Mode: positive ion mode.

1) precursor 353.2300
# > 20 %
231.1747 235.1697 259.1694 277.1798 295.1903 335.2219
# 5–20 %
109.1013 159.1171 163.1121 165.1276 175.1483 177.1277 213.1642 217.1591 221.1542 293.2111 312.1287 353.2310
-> Ion formula probably C18H34NaO5+. This spectrum alone may not be enough to confirm it. tR 592 s.

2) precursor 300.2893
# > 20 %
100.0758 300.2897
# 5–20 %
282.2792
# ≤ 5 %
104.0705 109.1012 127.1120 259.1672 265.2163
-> Probably SPB 18:1;O2, C18H37NO2, as [M+H]+. (p = 0.85). tR 600 s.
Peak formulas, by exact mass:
100.0758 = C5H10NO+
104.0705 = C4H10NO2+
109.1012 = C8H13+
282.2792 = C18H36NO+
300.2897 = precursor

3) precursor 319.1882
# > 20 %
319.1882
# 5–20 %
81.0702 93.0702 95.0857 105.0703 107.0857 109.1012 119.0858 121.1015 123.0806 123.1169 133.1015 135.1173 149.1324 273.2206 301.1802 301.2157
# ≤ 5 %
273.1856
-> Small ions: 149.1324 C11H17+, 135.1173 C10H15+, 133.1015 C10H13+, 123.1169 C9H15+, 123.0806 C8H11O+, 121.1015 C9H13+, 119.0858 C9H11+, 109.1012 C8H13+, 107.0857 C8H11+, 105.0703 C8H9+, 95.0857 C7H11+, 93.0702 C7H9+, 81.0702 C6H9+. Tentative formulas, best first: C17H28NaO4+ 0.20. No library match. tR 588 s.

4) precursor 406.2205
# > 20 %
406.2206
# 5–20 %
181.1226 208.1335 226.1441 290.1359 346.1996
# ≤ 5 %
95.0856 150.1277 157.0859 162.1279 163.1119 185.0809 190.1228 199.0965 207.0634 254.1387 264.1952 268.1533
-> Ion formula probably C20H33NNaO6+. (p = 0.51). tR 602 s.
Peak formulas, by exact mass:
95.0856 = C7H11+
150.1277 = C10H16N+
162.1279 = C11H16N+
163.1119 = C11H15O+
181.1226 = C11H17O2+
190.1228 = C12H16NO+
207.0634 = C9H12NaO4+
208.1335 = C12H18NO2+
226.1441 = C12H20NO3+
254.1387 = C13H20NO4+
264.1952 = C16H26NO2+
268.1533 = C12H23NNaO4+
290.1359 = C14H21NNaO4+
346.1996 = C18H29NNaO4+
406.2206 = precursor

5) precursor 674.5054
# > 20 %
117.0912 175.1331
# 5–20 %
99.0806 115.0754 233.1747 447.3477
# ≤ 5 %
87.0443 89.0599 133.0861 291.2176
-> [M+NH4]+ of C33H68O12, probably PPG (11), CC(O)COC(C)COC(C)COC(C)COC(C)COC(C)COC(C)COC(C)COC(C)COC(C)COC(C)CO. (p = 0.71). tR 573 s.
Structure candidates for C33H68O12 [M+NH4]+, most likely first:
PPG (11), CC(O)COC(C)COC(C)COC(C)COC(C)COC(C)COC(C)COC(C)COC(C)COC(C)COC(C)CO 71%
other 29%
Peak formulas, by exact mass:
99.0806 = C6H11O+
115.0754 = C6H11O2+
117.0912 = C6H13O2+
175.1331 = C9H19O3+
233.1747 = C12H25O4+

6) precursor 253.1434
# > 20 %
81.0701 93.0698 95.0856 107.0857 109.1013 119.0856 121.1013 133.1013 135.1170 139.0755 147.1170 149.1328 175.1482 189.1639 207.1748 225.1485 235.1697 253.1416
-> Neutral losses: CO to 225.1485, C5H8O4 to 121.1013, C6H10O4 to 107.0857. Small ions: 149.1328 C11H17+, 147.1170 C11H15+, 135.1170 C10H15+, 133.1013 C10H13+, 121.1013 C9H13+, 119.0856 C9H11+, 109.1013 C8H13+, 107.0857 C8H11+, 95.0856 C7H11+, 93.0698 C7H9+, 81.0701 C6H9+. No formula scored well. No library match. tR 572 s.

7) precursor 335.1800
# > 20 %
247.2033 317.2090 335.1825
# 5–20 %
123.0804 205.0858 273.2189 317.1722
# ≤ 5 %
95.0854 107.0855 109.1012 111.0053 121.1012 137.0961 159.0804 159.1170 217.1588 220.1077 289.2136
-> Small ions: 123.0804 C8H11O+, 121.1012 C9H13+, 109.1012 C8H13+, 95.0854 C7H11+. No formula scored well. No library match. tR 582 s.

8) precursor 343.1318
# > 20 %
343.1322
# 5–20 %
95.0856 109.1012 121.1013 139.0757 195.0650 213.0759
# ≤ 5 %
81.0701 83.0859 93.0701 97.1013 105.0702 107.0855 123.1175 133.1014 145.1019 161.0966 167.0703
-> Small ions: 145.1019 C11H13+, 139.0757 C8H11O2+, 133.1014 C10H13+, 123.1175 C9H15+, 121.1013 C9H13+, 109.1012 C8H13+, 107.0855 C8H11+, 105.0702 C8H9+, 97.1013 C7H13+, 95.0856 C7H11+, 93.0701 C7H9+, 83.0859 C6H11+, 81.0701 C6H9+. Tentative formulas, best first: C16H24O6P+ 0.09. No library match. tR 591 s.

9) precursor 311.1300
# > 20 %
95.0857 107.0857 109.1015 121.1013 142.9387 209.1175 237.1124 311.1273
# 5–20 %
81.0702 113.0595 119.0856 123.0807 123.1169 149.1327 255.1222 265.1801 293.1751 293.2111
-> Small ions: 149.1327 C11H17+, 123.1169 C9H15+, 123.0807 C8H11O+, 121.1013 C9H13+, 119.0856 C9H11+, 113.0595 C6H9O2+, 109.1015 C8H13+, 107.0857 C8H11+, 95.0857 C7H11+, 81.0702 C6H9+. No formula scored well. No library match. tR 595 s.

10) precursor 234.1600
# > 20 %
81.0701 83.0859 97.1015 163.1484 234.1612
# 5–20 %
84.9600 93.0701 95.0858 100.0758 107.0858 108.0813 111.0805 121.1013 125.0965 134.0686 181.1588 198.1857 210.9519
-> Small ions: 163.1484 C12H19+, 125.0965 C8H13O+, 121.1013 C9H13+, 111.0805 C7H11O+, 108.0813 C7H10N+, 107.0858 C8H11+, 100.0758 C5H10NO+, 97.1015 C7H13+, 95.0858 C7H11+, 93.0701 C7H9+, 83.0859 C6H11+, 81.0701 C6H9+. Tentative formulas, best first: C13H20N3O+ 0.42. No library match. tR 589 s.

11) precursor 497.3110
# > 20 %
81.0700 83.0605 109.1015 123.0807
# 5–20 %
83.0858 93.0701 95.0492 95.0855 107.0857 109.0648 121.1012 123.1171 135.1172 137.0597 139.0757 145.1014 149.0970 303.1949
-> Ion formula probably C27H45O8+. (p = 0.60). tR 580 s.
Peak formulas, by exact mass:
81.0700 = C6H9+
83.0858 = C6H11+
93.0701 = C7H9+
95.0492 = C6H7O+
95.0855 = C7H11+
107.0857 = C8H11+
109.0648 = C7H9O+
109.1015 = C8H13+
121.1012 = C9H13+
123.0807 = C8H11O+
123.1171 = C9H15+
135.1172 = C10H15+
137.0597 = C8H9O2+
139.0757 = C8H11O2+
145.1014 = C11H13+
149.0970 = C10H13O+
303.1949 = C19H27O3+

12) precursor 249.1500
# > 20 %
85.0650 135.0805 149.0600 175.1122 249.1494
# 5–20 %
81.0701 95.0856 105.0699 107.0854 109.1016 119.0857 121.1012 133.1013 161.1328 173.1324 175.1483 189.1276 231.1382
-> Ion C15H21O3+, likely [M+H]+ of C15H20O3; structure open. (p = 0.87). tR 586 s.
Peak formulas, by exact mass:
81.0701 = C6H9+
85.0650 = C5H9O+
95.0856 = C7H11+
105.0699 = C8H9+
107.0854 = C8H11+
109.1016 = C8H13+
119.0857 = C9H11+
121.1012 = C9H13+
133.1013 = C10H13+
135.0805 = C9H11O+
149.0600 = C9H9O2+
161.1328 = C12H17+
173.1324 = C13H17+
175.1122 = C12H15O+
175.1483 = C13H19+
189.1276 = C13H17O+
231.1382 = C15H19O2+
249.1494 = precursor

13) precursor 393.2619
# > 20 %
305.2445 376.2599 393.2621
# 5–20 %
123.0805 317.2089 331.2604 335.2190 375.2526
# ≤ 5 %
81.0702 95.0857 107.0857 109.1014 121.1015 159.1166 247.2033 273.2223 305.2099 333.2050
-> Ion formula probably C21H38NaO5+. (p = 0.84). tR 574 s.
Peak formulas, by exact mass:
81.0702 = C6H9+
95.0857 = C7H11+
107.0857 = C8H11+
109.1014 = C8H13+
121.1015 = C9H13+
123.0805 = C8H11O+
159.1166 = C12H15+
247.2033 = C15H28NaO+
273.2223 = C19H29O+
305.2099 = C17H30NaO3+
305.2445 = C18H34NaO2+
317.2089 = C18H30NaO3+
331.2604 = C20H36NaO2+
333.2050 = C18H30NaO4+
335.2190 = C18H32NaO4+
393.2621 = precursor

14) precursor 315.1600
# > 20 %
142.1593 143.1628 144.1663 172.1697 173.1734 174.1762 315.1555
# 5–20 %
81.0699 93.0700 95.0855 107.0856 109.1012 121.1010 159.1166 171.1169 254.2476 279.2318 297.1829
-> Small ions: 172.1697 C10H22NO+, 171.1169 C13H15+, 159.1166 C12H15+, 142.1593 C9H20N+, 121.1010 C9H13+, 109.1012 C8H13+, 107.0856 C8H11+, 95.0855 C7H11+, 93.0700 C7H9+, 81.0699 C6H9+. No formula scored well. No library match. tR 574 s.

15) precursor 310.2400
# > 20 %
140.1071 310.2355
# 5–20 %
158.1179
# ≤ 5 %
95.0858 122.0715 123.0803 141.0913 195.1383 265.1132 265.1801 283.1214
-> No formula scored well. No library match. tR 588 s.

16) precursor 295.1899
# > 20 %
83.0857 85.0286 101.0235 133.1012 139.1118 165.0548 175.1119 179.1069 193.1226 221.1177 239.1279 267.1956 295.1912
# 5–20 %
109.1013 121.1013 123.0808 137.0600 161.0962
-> Ion C17H27O4+, likely [M+H]+ of C17H26O4; structure open. (p = 0.84). tR 583 s.
Peak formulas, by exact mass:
83.0857 = C6H11+
85.0286 = C4H5O2+
101.0235 = C4H5O3+
109.1013 = C8H13+
121.1013 = C9H13+
123.0808 = C8H11O+
133.1012 = C10H13+
137.0600 = C8H9O2+
139.1118 = C9H15O+
161.0962 = C11H13O+
165.0548 = C9H9O3+
175.1119 = C12H15O+
179.1069 = C11H15O2+
193.1226 = C12H17O2+
221.1177 = C13H17O3+
239.1279 = C13H19O4+
267.1956 = C16H27O3+
295.1912 = precursor

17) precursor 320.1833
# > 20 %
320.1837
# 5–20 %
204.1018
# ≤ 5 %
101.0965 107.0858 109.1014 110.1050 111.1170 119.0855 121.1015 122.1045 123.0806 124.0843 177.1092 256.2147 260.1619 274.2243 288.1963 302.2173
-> Composition C16H27NNaO4+; not identified further. A better scan would help confirm this. tR 599 s.

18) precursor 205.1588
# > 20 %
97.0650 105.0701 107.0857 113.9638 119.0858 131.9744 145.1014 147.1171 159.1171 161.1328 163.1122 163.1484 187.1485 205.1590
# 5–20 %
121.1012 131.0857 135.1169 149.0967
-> Composition C14H21O+; not identified further. (p = 1.00). tR 577 s.
Peak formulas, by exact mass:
97.0650 = C6H9O+
105.0701 = C8H9+
107.0857 = C8H11+
119.0858 = C9H11+
121.1012 = C9H13+
131.0857 = C10H11+
135.1169 = C10H15+
145.1014 = C11H13+
147.1171 = C11H15+
149.0967 = C10H13O+
159.1171 = C12H15+
161.1328 = C12H17+
163.1122 = C11H15O+
163.1484 = C12H19+
187.1485 = C14H19+
205.1590 = precursor

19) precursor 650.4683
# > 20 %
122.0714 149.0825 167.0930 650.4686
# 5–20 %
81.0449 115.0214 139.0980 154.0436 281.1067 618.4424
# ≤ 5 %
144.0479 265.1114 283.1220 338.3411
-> Small ions: 167.0930 C7H11N4O+, 149.0825 C7H9N4+, 139.0980 C6H11N4+, 122.0714 C6H8N3+, 81.0449 C4H5N2+. No formula scored well. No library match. tR 589 s.

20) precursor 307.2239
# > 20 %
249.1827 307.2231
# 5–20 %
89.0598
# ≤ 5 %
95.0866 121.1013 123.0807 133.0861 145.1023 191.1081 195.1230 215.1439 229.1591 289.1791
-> Ion C17H32NaO3+, likely [M+Na]+ of C17H32O3; structure open. (p = 0.71). tR 575 s.
Peak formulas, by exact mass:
249.1827 = C14H26NaO2+
307.2231 = precursor

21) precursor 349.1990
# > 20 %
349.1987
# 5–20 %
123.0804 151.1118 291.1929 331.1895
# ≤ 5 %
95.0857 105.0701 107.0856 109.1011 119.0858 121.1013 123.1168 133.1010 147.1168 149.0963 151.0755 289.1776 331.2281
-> Ion formula probably C18H30NaO5+. (p = 0.83). tR 573 s.
Peak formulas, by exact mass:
95.0857 = C7H11+
105.0701 = C8H9+
107.0856 = C8H11+
109.1011 = C8H13+
119.0858 = C9H11+
121.1013 = C9H13+
123.0804 = C8H11O+
123.1168 = C9H15+
133.1010 = C10H13+
147.1168 = C11H15+
149.0963 = C10H13O+
151.0755 = C9H11O2+
151.1118 = C10H15O+
289.1776 = C16H26NaO3+
291.1929 = C16H28NaO3+
331.1895 = C18H28NaO4+
349.1987 = precursor

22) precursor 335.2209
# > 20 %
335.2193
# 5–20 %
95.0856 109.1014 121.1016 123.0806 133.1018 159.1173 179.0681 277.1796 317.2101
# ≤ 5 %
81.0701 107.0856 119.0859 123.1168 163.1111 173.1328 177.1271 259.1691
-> Neutral losses: H2O to 317.2101. Small ions: 173.1328 C13H17+, 159.1173 C12H15+, 133.1018 C10H13+, 123.1168 C9H15+, 123.0806 C8H11O+, 121.1016 C9H13+, 119.0859 C9H11+, 109.1014 C8H13+, 107.0856 C8H11+, 95.0856 C7H11+, 81.0701 C6H9+. No formula scored well. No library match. tR 592 s.

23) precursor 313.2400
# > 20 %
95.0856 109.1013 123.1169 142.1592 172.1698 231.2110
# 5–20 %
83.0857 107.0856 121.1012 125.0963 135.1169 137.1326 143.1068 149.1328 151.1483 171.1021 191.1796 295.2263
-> Small ions: 151.1483 C11H19+, 149.1328 C11H17+, 142.1592 C9H20N+, 137.1326 C10H17+, 135.1169 C10H15+, 123.1169 C9H15+, 121.1012 C9H13+, 109.1013 C8H13+, 107.0856 C8H11+, 95.0856 C7H11+, 83.0857 C6H11+. No formula scored well. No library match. tR 578 s.

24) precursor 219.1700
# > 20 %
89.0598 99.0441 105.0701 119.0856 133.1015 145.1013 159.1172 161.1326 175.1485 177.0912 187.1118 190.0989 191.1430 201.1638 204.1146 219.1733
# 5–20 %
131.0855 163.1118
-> Small ions: 89.0598 C4H9O2+. No formula scored well. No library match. tR 570 s.

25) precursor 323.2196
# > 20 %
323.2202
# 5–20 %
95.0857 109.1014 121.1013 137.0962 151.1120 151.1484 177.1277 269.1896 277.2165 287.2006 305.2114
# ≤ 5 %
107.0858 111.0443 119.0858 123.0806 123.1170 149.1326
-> Small ions: 151.1484 C11H19+, 123.1170 C9H15+, 123.0806 C8H11O+, 121.1013 C9H13+, 119.0858 C9H11+, 111.0443 C6H7O2+, 109.1014 C8H13+, 107.0858 C8H11+, 95.0857 C7H11+. No formula scored well. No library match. tR 589 s.

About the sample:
Mass spectrometer: Q-Exactive
Extract: filtered (DOM)
Material: culture dissolved organic matter
Run type: medium control
Study: Pseudonitzschia Metabolomes
Tags: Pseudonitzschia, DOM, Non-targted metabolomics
